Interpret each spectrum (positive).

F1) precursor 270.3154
156.1746[999] [C10H22N+]|270.3151[793] [C18H40N+ (precursor)]|123.0917[313]|157.1783[67]|186.2213[61] [C12H28N+ (loss of C6H12)]|114.1292[35]|103.0767[30]|100.1136[26]|172.9536[20]|84.9608[19]|89.0606[18]|106.0664[13]|132.1031[12]|133.0871[12]|248.9021[12]|253.1661[12]|149.0725[11]|124.0966[10]
Interpretation: Tentative composition C18H40N+. RT 0.4 min.
Possible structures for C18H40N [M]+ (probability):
- dihexyl(dipropyl)azanium, CCCCCC[N+](CCC)(CCC)CCCCCC (0.27)
- not listed (0.73)

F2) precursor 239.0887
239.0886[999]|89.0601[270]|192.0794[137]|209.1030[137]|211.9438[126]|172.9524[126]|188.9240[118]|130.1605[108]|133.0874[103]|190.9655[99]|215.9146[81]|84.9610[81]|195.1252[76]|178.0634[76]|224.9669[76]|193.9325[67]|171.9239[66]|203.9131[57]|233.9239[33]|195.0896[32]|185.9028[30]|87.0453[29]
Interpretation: Tentative composition C10H16NaO5+. This ion alone may not settle the call. RT 0.4 min.

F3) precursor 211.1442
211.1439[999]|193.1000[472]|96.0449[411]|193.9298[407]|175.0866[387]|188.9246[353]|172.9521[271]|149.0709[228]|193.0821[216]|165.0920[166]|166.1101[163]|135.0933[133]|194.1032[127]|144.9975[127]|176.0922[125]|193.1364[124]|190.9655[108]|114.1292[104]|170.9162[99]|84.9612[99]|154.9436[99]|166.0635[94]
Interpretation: Composition C11H19N2O2+; not identified further. A better scan would help confirm this. RT 0.4 min.

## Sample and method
Species: Homo sapiens
Instrument: Q Exactive
Preparation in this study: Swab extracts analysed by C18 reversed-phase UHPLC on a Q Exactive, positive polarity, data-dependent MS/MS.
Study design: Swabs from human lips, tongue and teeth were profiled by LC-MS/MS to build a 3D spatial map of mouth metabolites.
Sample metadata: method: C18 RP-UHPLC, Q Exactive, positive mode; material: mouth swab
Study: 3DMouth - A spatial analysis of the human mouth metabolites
